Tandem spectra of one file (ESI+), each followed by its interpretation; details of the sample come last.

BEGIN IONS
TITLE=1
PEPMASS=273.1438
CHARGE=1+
55.0539 100 C4H7+
58.0404 12
65.0404 15
67.0552 17
67.9798 14
73.0643 28 C4H9O+
81.0206 9
84.0803 13 C5H10N+
85.0279 10 C4H5O2+
184.0340 11
END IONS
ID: Best ion formula, uncertain: C12H21N2O5+. RT 397 s.

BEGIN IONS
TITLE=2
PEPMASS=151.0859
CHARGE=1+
41.0256 19
41.0381 77 C3H5+
42.0338 24 C2H4N+
53.0375 15 C4H5+
54.0335 82 C3H4N+
55.0169 19 C3H3O+
68.0492 57 C4H6N+
80.0495 100 C5H6N+
107.0601 87 C6H7N2+
108.0680 36 C6H8N2+•
END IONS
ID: Likely formula C8H10N2O ([M+H]+, ion C8H11N2O+). RT 409 s.

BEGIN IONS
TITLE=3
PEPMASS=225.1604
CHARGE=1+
43.0535 16 C3H7+
55.0545 20 C4H7+
94.0679 15
101.9511 16
164.0950 45
164.1315 15
165.1026 47 C9H13N2O+
193.1343 28
207.1495 100 C12H19N2O+
225.1614 17 C12H21N2O2+ precursor
END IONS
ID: Best ion formula, uncertain: C12H21N2O2+. This scan alone may not settle the call. RT 398 s.

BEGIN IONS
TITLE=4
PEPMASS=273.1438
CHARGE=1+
55.0542 100 C4H7+
57.0694 52 C4H9+
73.0647 40 C4H9O+
83.0493 30 C5H7O+
84.0812 83 C5H10N+
88.0399 31 C3H6NO2+
109.0757 21 C6H9N2+
126.0560 44
127.0865 32 C6H11N2O+
143.0803 23 C6H11N2O2+
END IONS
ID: Best ion formula, uncertain: C12H21N2O5+. RT 397 s.

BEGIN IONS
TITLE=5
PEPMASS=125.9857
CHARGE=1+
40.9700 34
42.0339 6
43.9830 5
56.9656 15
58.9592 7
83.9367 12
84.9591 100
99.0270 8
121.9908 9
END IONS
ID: Likely inorganic or metal-containing ion. RT 406 s.

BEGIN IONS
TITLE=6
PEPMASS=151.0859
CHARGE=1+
67.0411 18
68.0493 36 C4H6N+
68.9817 26
69.0567 16
70.0647 18 C4H8N+
95.0606 59 C5H7N2+
108.0683 28 C6H8N2+•
123.0911 21 C7H11N2+
136.0626 100 C7H8N2O+•
151.0862 48 C8H11N2O+ precursor
END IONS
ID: Likely formula C8H10N2O ([M+H]+, ion C8H11N2O+). RT 409 s.

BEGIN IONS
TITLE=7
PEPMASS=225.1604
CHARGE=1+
96.0806 13 C6H10N+
137.1073 4 C8H13N2+
165.1025 34 C9H13N2O+
178.1101 7
179.1181 10 C10H15N2O+
189.1383 6 C12H17N2+
207.1497 100 C12H19N2O+
END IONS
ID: Likely formula C12H20N2O2 ([M+H]+, ion C12H21N2O2+). RT 410 s.

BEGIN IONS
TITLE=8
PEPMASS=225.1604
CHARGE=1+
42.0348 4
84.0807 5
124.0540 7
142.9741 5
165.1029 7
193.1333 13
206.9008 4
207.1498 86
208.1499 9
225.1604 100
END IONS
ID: Losses from the precursor: H2O to 207.1498, CH4O to 193.1333. Candidate ion formulas, none certain: C12H21N2O2+ 0.53. Under C12H21N2O2+: peaks explained: 207.1498 C12H19N2O+, 193.1333 C11H17N2O+, 84.0807 C5H10N+. RT 398 s.

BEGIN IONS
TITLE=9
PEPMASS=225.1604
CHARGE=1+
41.0381 56 C3H5+
68.0492 66 C4H6N+
80.0492 58 C5H6N+
108.0685 100 C6H8N2+•
137.0709 49 C7H9N2O+
145.0754 77 C9H9N2+
149.1071 93 C9H13N2+
159.0909 88 C10H11N2+
163.0861 79 C9H11N2O+
177.1015 59 C10H13N2O+
END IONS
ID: Best ion formula, uncertain: C12H21N2O2+. This ion alone may not settle the call. RT 410 s.

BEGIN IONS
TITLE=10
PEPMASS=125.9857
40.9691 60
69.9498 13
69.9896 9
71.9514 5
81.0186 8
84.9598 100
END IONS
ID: Likely inorganic or metal-containing ion. RT 397 s.

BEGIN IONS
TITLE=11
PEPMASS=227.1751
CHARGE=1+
57.0690 16 C4H9+
80.0492 12 C5H6N+
82.0649 26 C5H8N+
86.0968 13 C5H12N+
87.0797 18 C5H11O+
96.0811 19 C6H10N+
98.0603 14 C5H8NO+
137.0711 17
140.1427 100 C9H18N+
167.1567 51
END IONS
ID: Best ion formula, uncertain: C12H23N2O2+. RT 405 s.
Ranked candidates for C12H22N2O2 [M+H]+: 10% 1,8-diazacyclotetradeca-7,14-diene-7,14-diol, OC1=NCCCCCC(O)=NCCCCC1; 9% Cyclo-(Leu-Ile), CCC(C)C1N=C(O)C(CC(C)C)N=C1O; 81% none of these

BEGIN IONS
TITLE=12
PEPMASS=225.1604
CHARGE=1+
68.0491 51 C4H6N+
81.0449 48 C4H5N2+
108.0686 69 C6H8N2+•
135.0548 50
137.0707 54 C7H9N2O+
145.0755 56 C9H9N2+
149.1069 88 C9H13N2+
159.0909 81 C10H11N2+
163.0863 100 C9H11N2O+
177.1021 63 C10H13N2O+
END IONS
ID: Best ion formula, uncertain: C12H21N2O2+. This ion alone may not settle the call. RT 411 s.

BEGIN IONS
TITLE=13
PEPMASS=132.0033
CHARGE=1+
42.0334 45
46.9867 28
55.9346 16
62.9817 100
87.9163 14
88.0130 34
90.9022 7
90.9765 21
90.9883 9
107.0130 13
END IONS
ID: Likely inorganic or metal-containing ion. RT 399 s.

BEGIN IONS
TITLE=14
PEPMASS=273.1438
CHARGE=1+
55.0535 25 C4H7+
73.0646 100 C4H9O+
83.0487 27 C5H7O+
102.0912 11 C5H12NO+
140.0705 15 C7H10NO2+
144.0659 13 C6H10NO3+
237.1219 19 C12H17N2O3+
255.1348 74
265.0867 11
273.1433 42 C12H21N2O5+ precursor
END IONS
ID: Likely formula C12H20N2O5 ([M+H]+, ion C12H21N2O5+). RT 396 s.

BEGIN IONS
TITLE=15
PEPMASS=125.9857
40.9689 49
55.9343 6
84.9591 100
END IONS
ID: Likely inorganic or metal-containing ion. RT 402 s.

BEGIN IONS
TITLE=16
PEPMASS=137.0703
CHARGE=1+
41.0254 26
41.0378 80 C3H5+
42.0335 100 C2H4N+
43.0409 52
51.0229 48 C4H3+
52.0174 19 C3H2N+
54.0333 57 C3H4N+
67.0416 16
68.0496 27 C4H6N+
69.0446 29 C3H5N2+
END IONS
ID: Ion formula C7H9N2O+; adduct and structure open. This scan alone may not settle the call. RT 390 s.

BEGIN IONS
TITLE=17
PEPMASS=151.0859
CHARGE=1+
66.0181 6
68.9832 3
69.0331 3 C4H5O+
69.0568 4
95.0605 18 C5H7N2+
108.0663 3
110.0078 5
123.0918 22 C7H11N2+
136.0633 19 C7H8N2O+•
151.0867 100 C8H11N2O+ precursor
END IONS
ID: Likely formula C8H10N2O ([M+H]+, ion C8H11N2O+). RT 408 s.

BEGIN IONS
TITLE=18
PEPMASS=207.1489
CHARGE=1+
84.9587 37
96.0807 24 C6H10N+
96.9614 21
137.0698 24 C7H9N2O+
159.0918 27 C10H11N2+
160.0996 36 C10H12N2+•
163.0869 32 C9H11N2O+
165.1025 39 C9H13N2O+
179.1170 21 C10H15N2O+
207.1502 100 C12H19N2O+ precursor
END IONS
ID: Best ion formula, uncertain: C12H19N2O+. RT 408 s.

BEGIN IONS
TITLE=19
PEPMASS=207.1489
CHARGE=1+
56.9647 18
96.0811 29 C6H10N+
123.0556 58 C6H7N2O+
146.0833 22 C9H10N2+•
147.0912 21 C9H11N2+
163.0856 16 C9H11N2O+
165.1023 20 C9H13N2O+
179.1176 55 C10H15N2O+
179.1523 18
207.1491 100 C12H19N2O+ precursor
END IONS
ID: Likely formula C12H18N2O ([M+H]+, ion C12H19N2O+). RT 387 s.

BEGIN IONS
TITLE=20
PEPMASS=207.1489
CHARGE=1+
40.9697 40
52.0174 41 C3H2N+
67.0412 75
80.0499 50 C5H6N+
107.0596 99 C6H7N2+
108.0686 100 C6H8N2+•
118.0653 56 C8H8N+
119.0594 38 C7H7N2+
121.0381 42
145.0771 38
END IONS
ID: Likely formula C12H18N2O ([M+H]+, ion C12H19N2O+). RT 408 s.

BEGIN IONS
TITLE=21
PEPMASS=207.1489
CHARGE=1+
53.0378 43 C4H5+
67.0549 45 C5H7+
69.0699 42 C5H9+
81.0440 94 C4H5N2+
82.0648 57 C5H8N+
83.0486 53 C5H7O+
95.0598 54 C5H7N2+
121.0751 100 C7H9N2+
123.0541 96 C6H7N2O+
149.0707 41 C8H9N2O+
END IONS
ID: Likely formula C12H18N2O ([M+H]+, ion C12H19N2O+). RT 387 s.
Ranked candidates for C12H18N2O [M+H]+: 15% Monarubin A, C=C(CC)c1cnc(CC(C)C)c(=O)[nH]1; 4% Dehydroammodendrine, CC(=O)N1C=C(C2CCCC=N2)CCC1; 3% CCCCCc1n[nH]c2c1C(=O)CCC2 (in silico); 78% none of these

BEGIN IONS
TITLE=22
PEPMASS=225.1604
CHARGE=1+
55.0541 81 C4H7+
81.0572 54
94.0643 60 C6H8N+
95.0720 53
109.0744 54
122.0836 53 C7H10N2+•
132.0677 56
135.0924 74
153.0639 100
177.1028 69 C10H13N2O+
END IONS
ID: Best ion formula, uncertain: C12H21N2O2+. This scan alone may not settle the call. RT 398 s.

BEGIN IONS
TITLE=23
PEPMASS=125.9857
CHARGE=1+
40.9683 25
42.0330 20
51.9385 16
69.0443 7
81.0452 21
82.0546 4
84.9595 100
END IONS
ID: Likely inorganic or metal-containing ion. RT 409 s.

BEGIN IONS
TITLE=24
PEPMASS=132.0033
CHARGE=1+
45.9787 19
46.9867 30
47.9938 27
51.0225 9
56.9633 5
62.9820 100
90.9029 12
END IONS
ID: Likely inorganic or metal-containing ion. RT 399 s.

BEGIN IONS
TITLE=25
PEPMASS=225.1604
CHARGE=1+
54.0337 45 C3H4N+
68.0490 58 C4H6N+
96.0807 45 C6H10N+
107.0598 50 C6H7N2+
108.0683 90 C6H8N2+•
137.0709 49 C7H9N2O+
145.0762 44 C9H9N2+
149.1075 68 C9H13N2+
159.0918 100 C10H11N2+
163.0864 85 C9H11N2O+
END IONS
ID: Best ion formula, uncertain: C12H21N2O2+. This ion alone may not settle the call. RT 412 s.

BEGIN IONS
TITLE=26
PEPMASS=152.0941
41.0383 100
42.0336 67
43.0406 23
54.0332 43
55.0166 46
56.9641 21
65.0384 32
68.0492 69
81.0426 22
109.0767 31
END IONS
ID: Fragments with one fitting formula: 109.0767 C6H9N2+. RT 391 s.

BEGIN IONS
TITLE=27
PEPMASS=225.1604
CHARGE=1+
96.0808 11 C6H10N+
165.1021 29 C9H13N2O+
178.1103 7
179.1178 7 C10H15N2O+
189.1380 5 C12H17N2+
207.1493 100 C12H19N2O+
END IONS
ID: Best ion formula, uncertain: C12H21N2O2+. This scan alone may not settle the call. RT 411 s.

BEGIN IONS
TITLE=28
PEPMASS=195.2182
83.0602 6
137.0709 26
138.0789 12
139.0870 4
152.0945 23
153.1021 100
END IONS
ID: Unknown. RT 394 s.

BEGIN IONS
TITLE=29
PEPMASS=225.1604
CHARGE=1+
41.0382 48 C3H5+
67.0412 39
79.0543 52 C6H7+
95.0610 90 C5H7N2+
121.0762 56 C7H9N2+
123.0546 100 C6H7N2O+
131.0603 36
135.0906 56 C8H11N2+
149.0706 75
163.0870 40 C9H11N2O+
END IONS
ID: Likely formula C12H20N2O2 ([M+H]+, ion C12H21N2O2+). This scan alone may not settle the call. RT 387 s.

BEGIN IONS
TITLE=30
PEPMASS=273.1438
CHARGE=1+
41.0378 12 C3H5+
42.0327 13 C2H4N+
43.0538 7 C3H7+
55.0538 100 C4H7+
57.0694 15 C4H9+
73.0639 20 C4H9O+
82.0648 6 C5H8N+
83.0489 8 C5H7O+
84.0805 14 C5H10N+
92.0494 6 C6H6N+
END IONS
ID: Best ion formula, uncertain: C12H21N2O5+. RT 391 s.

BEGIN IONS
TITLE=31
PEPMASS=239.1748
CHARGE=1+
67.0534 8 C5H7+
81.0695 11 C6H9+
96.0804 8 C6H10N+
120.0816 4
137.1066 4 C8H13N2+
165.1031 20
178.1090 5
179.1177 9 C10H15N2O+
189.1378 6 C12H17N2+
207.1492 100 C12H19N2O+
END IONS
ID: Best ion formula, uncertain: C13H23N2O2+. RT 402 s.
Ranked candidates for C13H22N2O2 [M+H]+: 14% Ochramide B, COC(c1ncc(CC(C)C)[nH]c1=O)C(C)C; 3% 2-(3-methoxypentan-3-yl)-4-propan-2-yl-1H-pyrimidin-6-one, CCC(CC)(OC)c1nc(C(C)C)cc(=O)[nH]1; 3% 2-(3-methoxypentan-3-yl)-4-propyl-1H-pyrimidin-6-one, CCCc1cc(=O)[nH]c(C(CC)(CC)OC)n1; 80% none of these

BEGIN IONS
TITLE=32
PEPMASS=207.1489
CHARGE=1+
56.0485 16 C3H6N+
96.0806 49 C6H10N+
108.9954 16
120.0778 19
122.0836 17 C7H10N2+•
135.0555 15 C7H7N2O+
164.0956 24
165.1022 65 C9H13N2O+
178.1112 29
207.1493 100 C12H19N2O+ precursor
END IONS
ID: Likely formula C12H18N2O ([M+H]+, ion C12H19N2O+). RT 401 s.

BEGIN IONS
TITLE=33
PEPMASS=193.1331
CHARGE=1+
42.0335 66 C2H4N+
55.0538 47 C4H7+
67.0416 60
80.0493 100 C5H6N+
81.0570 41
82.0651 36 C5H8N+
94.0654 33 C6H8N+
107.0602 36 C6H7N2+
121.0762 39 C7H9N2+
122.0831 28 C7H10N2+•
END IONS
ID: Best ion formula, uncertain: C11H17N2O+. RT 404 s.
Ranked candidates for C11H16N2O [M+H]+: 10% Le-pyrrolopyrazine B, CC(C)Cc1ncc2n(c1=O)CCC2; 4% 1-(4-cyclopropyl-1-methylpyrazol-5-yl)-2-methylpropan-1-one, CC(C)C(=O)c1c(C2CC2)cnn1C; 4% 1-(4-pyrrolidin-1-yl-4H-pyridin-1-yl)ethanone, CC(=O)N1C=CC(N2CCCC2)C=C1; 82% none of these

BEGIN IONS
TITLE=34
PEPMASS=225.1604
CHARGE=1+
165.1023 6 C9H13N2O+
193.1340 13 C11H17N2O+
207.1489 100 C12H19N2O+
225.1605 31 C12H21N2O2+ precursor
END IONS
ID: Likely formula C12H20N2O2 ([M+H]+, ion C12H21N2O2+). RT 388 s.

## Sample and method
Sample origin: Aspergillus section Flavi
Instrument: Agilent Quadrupole Time-of-Flight LC/MS
Time: 7 days
Material: agar culture plugs
Extract: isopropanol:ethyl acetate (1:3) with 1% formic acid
Medium: Czapek yeast agar (CYA)
Study: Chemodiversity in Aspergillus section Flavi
